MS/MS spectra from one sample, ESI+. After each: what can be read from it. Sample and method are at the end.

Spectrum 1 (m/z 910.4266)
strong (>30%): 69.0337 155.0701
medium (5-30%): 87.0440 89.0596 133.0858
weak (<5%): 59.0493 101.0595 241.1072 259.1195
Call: Small ions: 155.0701 C8H11O3+, 89.0596 C4H9O2+, 87.0440 C4H7O2+, 69.0337 C4H5O+. Elutes at 560 s.

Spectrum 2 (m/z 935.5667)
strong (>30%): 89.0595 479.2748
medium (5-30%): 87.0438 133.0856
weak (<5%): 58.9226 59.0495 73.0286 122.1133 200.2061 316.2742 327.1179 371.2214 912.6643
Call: Small ions: 89.0595 C4H9O2+, 87.0438 C4H7O2+. Possible markers: 89.0595 (polyethylene glycol unit). Elutes at 555 s.

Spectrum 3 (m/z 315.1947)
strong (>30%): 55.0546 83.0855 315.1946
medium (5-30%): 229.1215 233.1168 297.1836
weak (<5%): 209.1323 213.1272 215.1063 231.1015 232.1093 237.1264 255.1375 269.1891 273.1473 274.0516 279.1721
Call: C20H27O3+; most likely C20H26O3 as [M+H]+. No structure assigned. Elutes at 572 s.
Fragment ions: 315.1946 precursor; 297.1836 C20H25O2+ loss of H2O; 269.1891 C19H25O+ loss of CH2O2; 255.1375 C17H19O2+ loss of C3H8O; 233.1168 C14H17O3+ loss of C6H10; 229.1215 C15H17O2+ loss of C5H10O; 213.1272 C15H17O+; 83.0855 C6H11+; 55.0546 C4H7+

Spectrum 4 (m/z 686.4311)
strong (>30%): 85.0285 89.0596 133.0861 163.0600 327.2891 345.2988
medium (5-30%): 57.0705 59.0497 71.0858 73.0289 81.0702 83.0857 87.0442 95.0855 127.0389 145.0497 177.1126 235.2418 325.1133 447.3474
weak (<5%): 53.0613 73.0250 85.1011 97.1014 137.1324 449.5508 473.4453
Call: Small ions: 163.0600 C6H11O5+, 145.0497 C6H9O4+, 127.0389 C6H7O3+, 95.0855 C7H11+, 89.0596 C4H9O2+, 87.0442 C4H7O2+, 85.0285 C4H5O2+, 83.0857 C6H11+, 81.0702 C6H9+, 71.0858 C5H11+. Possible markers: 163.0600 (hexose oxonium), 89.0596 (polyethylene glycol unit). Elutes at 562 s.

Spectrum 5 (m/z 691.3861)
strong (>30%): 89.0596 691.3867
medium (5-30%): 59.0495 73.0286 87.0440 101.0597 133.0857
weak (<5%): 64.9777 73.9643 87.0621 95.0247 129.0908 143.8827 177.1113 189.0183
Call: Small ions: 129.0908 C7H13O2+, 101.0597 C5H9O2+, 89.0596 C4H9O2+, 87.0440 C4H7O2+, 73.0286 C3H5O2+, 59.0495 C3H7O+. Possible markers: 89.0596 (polyethylene glycol unit). Formula candidates: C32H60NaO14+, score 0.38; C34H59O14+, score 0.09. Elutes at 562 s.

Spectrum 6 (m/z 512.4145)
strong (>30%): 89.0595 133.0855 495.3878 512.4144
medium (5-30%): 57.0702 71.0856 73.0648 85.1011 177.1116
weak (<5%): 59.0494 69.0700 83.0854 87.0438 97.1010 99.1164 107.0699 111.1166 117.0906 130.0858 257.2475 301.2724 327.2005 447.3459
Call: [M+NH4]+ of C26H54O8; a weak lead is Dodecylheptaglycol, CCCCCCCCCCCCOCCOCCOCCOCCOCCOCCOCCO or something close to it. Likely class: Organooxygen compounds. Elutes at 586 s.
Structure candidates for C26H54O8 [M+NH4]+, most likely first: 0.53 Dodecylheptaglycol, CCCCCCCCCCCCOCCOCCOCCOCCOCCOCCOCCO; 0.47 other
Fragment ions: 512.4144 precursor; 495.3878 C26H55O8+ loss of NH3; 117.0906 C6H13O2+; 97.1010 C7H13+; 89.0595 C4H9O2+; 85.1011 C6H13+; 73.0648 C4H9O+; 71.0856 C5H11+; 57.0702 C4H9+

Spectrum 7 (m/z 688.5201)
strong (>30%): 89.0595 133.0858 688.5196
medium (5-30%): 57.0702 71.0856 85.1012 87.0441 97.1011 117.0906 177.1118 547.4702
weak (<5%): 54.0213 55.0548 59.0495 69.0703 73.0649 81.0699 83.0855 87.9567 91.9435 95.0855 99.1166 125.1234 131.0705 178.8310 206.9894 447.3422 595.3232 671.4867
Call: [M+NH4]+ of C34H70O12; a weak lead is CCCCCCCCCCCCOCCOCCOCCOCCOCCOCCOCCOCCOCCOCCOCCO or something close to it. Likely class: Organooxygen compounds. Elutes at 583 s.
Structure candidates for C34H70O12 [M+NH4]+, most likely first: 0.56 CCCCCCCCCCCCOCCOCCOCCOCCOCCOCCOCCOCCOCCOCCOCCO; 0.44 other
Fragment ions: 688.5196 precursor; 117.0906 C6H13O2+; 97.1011 C7H13+; 89.0595 C4H9O2+; 87.0441 C4H7O2+; 85.1012 C6H13+; 81.0699 C6H9+; 71.0856 C5H11+; 57.0702 C4H9+

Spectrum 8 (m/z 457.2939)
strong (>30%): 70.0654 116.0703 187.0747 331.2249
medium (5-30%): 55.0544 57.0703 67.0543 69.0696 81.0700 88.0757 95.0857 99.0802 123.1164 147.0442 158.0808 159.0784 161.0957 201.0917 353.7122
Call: Small ions: 158.0808 C7H12NO3+, 123.1164 C9H15+, 116.0703 C5H10NO2+, 99.0802 C6H11O+, 95.0857 C7H11+, 88.0757 C4H10NO+, 81.0700 C6H9+, 70.0654 C4H8N+, 69.0696 C5H9+, 67.0543 C5H7+, 55.0544 C4H7+. Possible markers: 70.0654 (proline immonium). Elutes at 554 s.

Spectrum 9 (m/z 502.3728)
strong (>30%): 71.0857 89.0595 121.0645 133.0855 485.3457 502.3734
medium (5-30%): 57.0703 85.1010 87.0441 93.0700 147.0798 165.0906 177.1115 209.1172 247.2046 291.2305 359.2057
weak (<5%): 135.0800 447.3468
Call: [M+NH4]+ of C27H48O7; a weak lead is CCCCCCCCCc1ccc(OCCOCCOCCOCCOCCOCCO)cc1 or something close to it. Likely class: Benzene and substituted derivatives. Elutes at 579 s.
Structure candidates for C27H48O7 [M+NH4]+, most likely first: 0.21 CCCCCCC(C)(C)c1ccc(OCCOCCOCCOCCOCCOCCO)cc1; 0.14 CCCCCCCCCc1ccc(OCCOCCOCCOCCOCCOCCO)cc1; 0.65 other
Fragment ions: 502.3734 precursor; 485.3457 C27H49O7+ loss of NH3; 359.2057 C18H31O7+; 247.2046 C17H27O+; 209.1172 C12H17O3+; 165.0906 C10H13O2+; 147.0798 C10H11O+; 121.0645 C8H9O+; 93.0700 C7H9+; 87.0441 C4H7O2+; 85.1010 C6H13+; 71.0857 C5H11+; 57.0703 C4H9+

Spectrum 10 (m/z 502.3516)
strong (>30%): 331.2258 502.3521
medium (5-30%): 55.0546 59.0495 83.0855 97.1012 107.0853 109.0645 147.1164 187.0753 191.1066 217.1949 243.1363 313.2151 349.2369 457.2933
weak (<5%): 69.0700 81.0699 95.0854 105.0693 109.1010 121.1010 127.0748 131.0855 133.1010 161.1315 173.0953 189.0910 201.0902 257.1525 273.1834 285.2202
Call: Ion formula probably C30H48NO5+. Elutes at 552 s.
Fragment ions: 502.3521 precursor; 457.2933 C28H41O5+ loss of C2H7N; 349.2369 C21H33O4+; 331.2258 C21H31O3+; 313.2151 C21H29O2+; 217.1949 C16H25+; 191.1066 C12H15O2+; 187.0753 C12H11O2+; 147.1164 C11H15+; 109.0645 C7H9O+; 107.0853 C8H11+; 97.1012 C7H13+; 83.0855 C6H11+; 59.0495 C3H7O+; 55.0546 C4H7+

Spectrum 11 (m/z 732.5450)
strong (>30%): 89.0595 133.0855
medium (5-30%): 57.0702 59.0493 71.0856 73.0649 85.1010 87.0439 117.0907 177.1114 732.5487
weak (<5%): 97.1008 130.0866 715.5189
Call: [M+NH4]+ of C36H74O13; a weak lead is CCCCCCCCCCCCOCCOCCOCCOCCOCCOCCOCCOCCOCCOCCOCCOCCO or something close to it. Likely class: Organooxygen compounds. Elutes at 581 s.
Structure candidates for C36H74O13 [M+NH4]+, most likely first: 0.55 CCCCCCCCCCCCOCCOCCOCCOCCOCCOCCOCCOCCOCCOCCOCCOCCO; 0.45 other
Fragment ions: 732.5487 precursor; 117.0907 C6H13O2+; 89.0595 C4H9O2+; 87.0439 C4H7O2+; 85.1010 C6H13+; 73.0649 C4H9O+; 71.0856 C5H11+; 59.0493 C3H7O+; 57.0702 C4H9+

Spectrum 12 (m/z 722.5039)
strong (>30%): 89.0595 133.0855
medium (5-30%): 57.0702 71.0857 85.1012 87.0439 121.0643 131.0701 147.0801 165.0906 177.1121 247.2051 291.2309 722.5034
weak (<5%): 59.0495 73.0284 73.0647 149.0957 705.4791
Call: [M+NH4]+ of C37H68O12; a weak lead is CCCCCCCCCc1ccc(OCCOCCOCCOCCOCCOCCOCCOCCOCCOCCOCCO)cc1 or something close to it. Likely class: Phenol ethers. Elutes at 573 s.
Structure candidates for C37H68O12 [M+NH4]+, most likely first: 0.37 CCCCCCCCCc1ccc(OCCOCCOCCOCCOCCOCCOCCOCCOCCOCCOCCO)cc1; 0.11 CCCCCCC(C)(C)c1ccc(OCCOCCOCCOCCOCCOCCOCCOCCOCCOCCOCCO)cc1; 0.06 CCC(C)CCC(CC)c1ccc(OCCOCCOCCOCCOCCOCCOCCOCCOCCOCCOCCO)cc1; 0.46 other
Fragment ions: 722.5034 precursor; 291.2309 C19H31O2+; 247.2051 C17H27O+; 165.0906 C10H13O2+; 147.0801 C10H11O+; 131.0701 C6H11O3+; 121.0643 C8H9O+; 89.0595 C4H9O2+; 87.0439 C4H7O2+; 85.1012 C6H13+; 71.0857 C5H11+; 57.0702 C4H9+

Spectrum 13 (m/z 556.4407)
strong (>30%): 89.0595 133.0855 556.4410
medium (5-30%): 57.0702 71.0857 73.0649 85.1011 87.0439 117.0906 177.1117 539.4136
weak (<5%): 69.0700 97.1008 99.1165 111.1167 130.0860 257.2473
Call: [M+NH4]+ of C28H58O9; a weak lead is Octaethylene glycol monododecyl ether, CCCCCCCCCCCCOCCOCCOCCOCCOCCOCCOCCOCCO or something close to it. Likely class: Organooxygen compounds. Elutes at 584 s.
Structure candidates for C28H58O9 [M+NH4]+, most likely first: 0.61 Octaethylene glycol monododecyl ether, CCCCCCCCCCCCOCCOCCOCCOCCOCCOCCOCCOCCO; 0.39 other
Fragment ions: 556.4410 precursor; 539.4136 C28H59O9+ loss of NH3; 117.0906 C6H13O2+; 89.0595 C4H9O2+; 87.0439 C4H7O2+; 85.1011 C6H13+; 73.0649 C4H9O+; 71.0857 C5H11+; 57.0702 C4H9+

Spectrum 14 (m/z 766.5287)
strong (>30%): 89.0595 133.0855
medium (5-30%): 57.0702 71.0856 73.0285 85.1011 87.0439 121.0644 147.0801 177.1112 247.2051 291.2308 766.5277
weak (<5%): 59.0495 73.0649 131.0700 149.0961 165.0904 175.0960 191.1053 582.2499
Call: [M+NH4]+ of C39H72O13; a weak lead is CCCCCCCCCc1ccc(OCCOCCOCCOCCOCCOCCOCCOCCOCCOCCOCCOCCO)cc1 or something close to it. Likely class: Phenol ethers. Elutes at 573 s.
Structure candidates for C39H72O13 [M+NH4]+, most likely first: 0.34 CCCCCCCCCc1ccc(OCCOCCOCCOCCOCCOCCOCCOCCOCCOCCOCCOCCO)cc1; 0.10 CCCCCCC(C)(C)c1ccc(OCCOCCOCCOCCOCCOCCOCCOCCOCCOCCOCCOCCO)cc1; 0.06 CCC(C)CCC(CC)c1ccc(OCCOCCOCCOCCOCCOCCOCCOCCOCCOCCOCCOCCO)cc1; 0.03 CCCCC(CCCC)c1ccc(OCCOCCOCCOCCOCCOCCOCCOCCOCCOCCOCCOCCO)cc1; 0.47 other
Fragment ions: 766.5277 precursor; 291.2308 C19H31O2+; 247.2051 C17H27O+; 147.0801 C10H11O+; 121.0644 C8H9O+; 89.0595 C4H9O2+; 87.0439 C4H7O2+; 85.1011 C6H13+; 73.0285 C3H5O2+; 71.0856 C5H11+; 57.0702 C4H9+

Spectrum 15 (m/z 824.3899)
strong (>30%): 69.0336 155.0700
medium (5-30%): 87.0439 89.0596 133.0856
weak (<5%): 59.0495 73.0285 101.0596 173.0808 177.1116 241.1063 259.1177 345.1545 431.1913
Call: Small ions: 155.0700 C8H11O3+, 89.0596 C4H9O2+, 87.0439 C4H7O2+, 69.0336 C4H5O+. Possible markers: 89.0596 (polyethylene glycol unit). Elutes at 548 s.

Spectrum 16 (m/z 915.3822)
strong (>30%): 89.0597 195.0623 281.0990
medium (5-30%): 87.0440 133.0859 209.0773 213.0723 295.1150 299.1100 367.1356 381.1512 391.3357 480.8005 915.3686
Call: Ion formula probably C41H64NaO21+. Elutes at 559 s.
Fragment ions: 391.3357 C29H43+; 381.1512 C17H26NaO8+; 367.1356 C16H24NaO8+; 299.1100 C12H20NaO7+; 295.1150 C13H20NaO6+; 281.0990 C12H18NaO6+; 213.0723 C8H14NaO5+; 209.0773 C9H14NaO4+; 195.0623 C8H12NaO4+; 89.0597 C4H9O2+; 87.0440 C4H7O2+

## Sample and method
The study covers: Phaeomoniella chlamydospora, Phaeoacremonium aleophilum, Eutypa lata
Instrument: Q Exactive
Material: fungal culture extract
Project: Fungal Siderophores
